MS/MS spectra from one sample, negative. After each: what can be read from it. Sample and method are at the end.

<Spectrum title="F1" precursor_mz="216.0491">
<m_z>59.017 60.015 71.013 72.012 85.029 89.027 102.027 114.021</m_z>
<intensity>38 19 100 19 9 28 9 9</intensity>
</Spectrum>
Small ions: 85.029 C4H5O2-, 71.013 C3H3O2-. Retention 4.4 min.

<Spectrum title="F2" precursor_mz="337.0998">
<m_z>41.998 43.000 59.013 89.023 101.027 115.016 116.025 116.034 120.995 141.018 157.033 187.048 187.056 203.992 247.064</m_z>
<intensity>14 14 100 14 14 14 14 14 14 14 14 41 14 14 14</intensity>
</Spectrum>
Small ions: 116.034 C4H6NO3-, 89.023 C3H5O3-, 59.013 C2H3O2-. Retention 4.4 min.

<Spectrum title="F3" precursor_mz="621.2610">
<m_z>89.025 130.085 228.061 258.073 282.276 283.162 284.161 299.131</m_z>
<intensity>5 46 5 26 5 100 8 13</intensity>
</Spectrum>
Ranked ion formulas (unconfirmed): C25H41N4O14- (96% of fragment height). Retention 4.3 min.

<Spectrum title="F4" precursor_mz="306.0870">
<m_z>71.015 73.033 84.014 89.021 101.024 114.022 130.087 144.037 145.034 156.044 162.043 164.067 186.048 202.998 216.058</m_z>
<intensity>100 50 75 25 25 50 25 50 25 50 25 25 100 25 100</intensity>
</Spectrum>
Small ions: 101.024 C4H5O3-, 71.015 C3H3O2-. Retention 4.4 min.

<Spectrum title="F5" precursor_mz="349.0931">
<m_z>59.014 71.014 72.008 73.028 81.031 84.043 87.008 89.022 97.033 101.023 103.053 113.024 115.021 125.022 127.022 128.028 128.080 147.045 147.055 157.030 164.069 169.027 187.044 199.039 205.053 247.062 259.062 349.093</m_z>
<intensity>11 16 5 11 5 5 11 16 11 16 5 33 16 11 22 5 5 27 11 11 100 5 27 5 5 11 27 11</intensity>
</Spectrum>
Small ions: 113.024 C5H5O3-, 87.008 C3H3O3-, 73.028 C3H5O2-, 72.008 C2H2NO2-, 71.014 C3H3O2-, 59.014 C2H3O2-. Retention 4.4 min.

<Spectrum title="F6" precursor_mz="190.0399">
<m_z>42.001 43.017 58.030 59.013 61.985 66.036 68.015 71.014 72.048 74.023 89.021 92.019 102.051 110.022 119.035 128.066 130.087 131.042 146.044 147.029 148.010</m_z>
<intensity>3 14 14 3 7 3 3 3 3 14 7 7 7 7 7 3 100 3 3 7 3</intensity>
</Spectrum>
Small ions: 58.030 C2H4NO-. The spectrum may be mixed. Retention 4.4 min.

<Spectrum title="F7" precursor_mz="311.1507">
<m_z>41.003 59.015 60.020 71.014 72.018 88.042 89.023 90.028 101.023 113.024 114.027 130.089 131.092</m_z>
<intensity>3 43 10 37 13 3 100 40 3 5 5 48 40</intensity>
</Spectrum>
Small ions: 89.023 C3H5O3-, 71.014 C3H3O2-, 59.015 C2H3O2-. The spectrum may be mixed. Retention 4.4 min.

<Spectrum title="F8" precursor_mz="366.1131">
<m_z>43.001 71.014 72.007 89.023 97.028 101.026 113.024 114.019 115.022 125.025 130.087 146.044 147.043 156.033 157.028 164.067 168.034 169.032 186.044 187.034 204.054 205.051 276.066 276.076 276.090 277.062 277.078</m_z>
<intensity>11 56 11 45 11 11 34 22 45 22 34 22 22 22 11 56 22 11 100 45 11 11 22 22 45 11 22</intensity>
<assignment>"" "C3H3O2-" "" "C3H5O3-" "C5H5O2-" "" "C5H5O3-" "C4H4NO3-" "" "C6H5O3-" "C6H12NO2-" "" "C7H8NaO2-" "" "" "C7H11NNaO2-" "" "" "" "" "" "C11H9O4-" "" "" "" "" ""</assignment>
</Spectrum>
Tentative composition C15H21NNaO8-. This ion alone may not settle the call. Estimated probability 0.88. Retention 4.3 min.

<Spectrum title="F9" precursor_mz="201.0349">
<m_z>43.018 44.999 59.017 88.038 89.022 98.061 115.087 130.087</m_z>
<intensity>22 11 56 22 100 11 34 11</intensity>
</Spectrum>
Small ions: 43.018 C2H3O-. Retention 4.4 min.

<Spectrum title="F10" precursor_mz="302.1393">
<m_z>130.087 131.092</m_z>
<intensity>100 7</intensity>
<assignment>"C6H12NO2-" ""</assignment>
</Spectrum>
Tentative composition C17H20NO4-. A better scan would help confirm this. Estimated probability 0.70. Retention 4.3 min.

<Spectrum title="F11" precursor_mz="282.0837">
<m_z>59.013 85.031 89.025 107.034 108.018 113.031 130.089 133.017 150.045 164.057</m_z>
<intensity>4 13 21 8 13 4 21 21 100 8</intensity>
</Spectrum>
Composition C10H12N5O5-; not identified further. Retention 4.3 min.

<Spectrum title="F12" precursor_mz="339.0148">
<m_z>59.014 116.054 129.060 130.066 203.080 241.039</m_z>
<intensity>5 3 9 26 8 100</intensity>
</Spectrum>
Precursor loses H3PO4 to 241.039. Small ions: 130.066 C9H8N-, 59.014 C2H3O2-. Retention 4.1 min.

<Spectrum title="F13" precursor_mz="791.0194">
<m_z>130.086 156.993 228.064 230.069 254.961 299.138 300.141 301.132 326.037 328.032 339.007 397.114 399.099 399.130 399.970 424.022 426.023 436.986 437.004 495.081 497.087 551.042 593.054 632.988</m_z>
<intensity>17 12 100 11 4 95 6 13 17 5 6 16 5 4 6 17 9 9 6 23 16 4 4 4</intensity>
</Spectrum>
Tentative composition C32H23O20S2-. Retention 4.3 min.

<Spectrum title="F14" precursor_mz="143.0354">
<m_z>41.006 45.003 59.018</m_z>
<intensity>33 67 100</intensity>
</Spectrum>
Tentative composition C6H7O4-. This ion alone may not settle the call. Some main peaks are unassigned, so the spectrum may be mixed. Retention 4.3 min.

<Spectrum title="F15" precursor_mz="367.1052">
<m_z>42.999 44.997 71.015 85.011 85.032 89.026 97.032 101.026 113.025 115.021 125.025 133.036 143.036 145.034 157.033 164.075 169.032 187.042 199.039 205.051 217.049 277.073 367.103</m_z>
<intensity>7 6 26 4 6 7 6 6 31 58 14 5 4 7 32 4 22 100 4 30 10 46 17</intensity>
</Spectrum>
Precursor loses C6H10O5 to 205.051, C6H12O6 to 187.042. Small ions: 113.025 C5H5O3-, 71.015 C3H3O2-. Retention 4.4 min.

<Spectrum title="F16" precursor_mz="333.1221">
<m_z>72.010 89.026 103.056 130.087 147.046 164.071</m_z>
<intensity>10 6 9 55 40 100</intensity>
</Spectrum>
Ranked ion formulas (unconfirmed): C13H22N2O6P- (100% of fragment height). Small ions: 103.056 C8H7-, 72.010 C2H2NO2-. Retention 4.3 min.

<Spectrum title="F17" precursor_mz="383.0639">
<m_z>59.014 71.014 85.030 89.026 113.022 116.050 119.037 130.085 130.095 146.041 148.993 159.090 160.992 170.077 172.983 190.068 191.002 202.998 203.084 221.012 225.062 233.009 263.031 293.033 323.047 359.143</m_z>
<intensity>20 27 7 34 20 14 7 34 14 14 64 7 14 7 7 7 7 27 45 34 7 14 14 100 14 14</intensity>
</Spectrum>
Precursor loses C6H10O5 to 221.012, C6H12O6 to 202.998. Small ions: 85.030 C4H5O2-, 71.014 C3H3O2-, 59.014 C2H3O2-. Retention 4.3 min.

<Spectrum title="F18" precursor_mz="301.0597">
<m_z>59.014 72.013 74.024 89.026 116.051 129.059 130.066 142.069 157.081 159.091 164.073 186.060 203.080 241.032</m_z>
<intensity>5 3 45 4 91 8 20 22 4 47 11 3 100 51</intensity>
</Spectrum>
Small ions: 130.066 C9H8N-, 116.051 C8H6N-, 74.024 C2H4NO2-, 59.014 C2H3O2-. Retention 4.1 min.

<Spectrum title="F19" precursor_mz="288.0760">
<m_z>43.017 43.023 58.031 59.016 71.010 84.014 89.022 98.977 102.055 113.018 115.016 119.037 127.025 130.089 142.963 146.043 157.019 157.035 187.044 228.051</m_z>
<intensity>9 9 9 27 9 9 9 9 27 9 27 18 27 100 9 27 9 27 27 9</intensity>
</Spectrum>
Small ions: 102.055 C4H8NO2-, 58.031 C2H4NO-, 43.017 C2H3O-. Retention 4.3 min.

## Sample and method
Source: Homo sapiens
Acquired on: ABI Sciex 6600 TripleTOF
Preparation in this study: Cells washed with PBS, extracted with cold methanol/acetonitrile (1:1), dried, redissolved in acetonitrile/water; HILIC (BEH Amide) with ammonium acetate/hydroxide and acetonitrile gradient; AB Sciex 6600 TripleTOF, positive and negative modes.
Genotype: circLARP2 knockout
Material: Cultured cells
Strain: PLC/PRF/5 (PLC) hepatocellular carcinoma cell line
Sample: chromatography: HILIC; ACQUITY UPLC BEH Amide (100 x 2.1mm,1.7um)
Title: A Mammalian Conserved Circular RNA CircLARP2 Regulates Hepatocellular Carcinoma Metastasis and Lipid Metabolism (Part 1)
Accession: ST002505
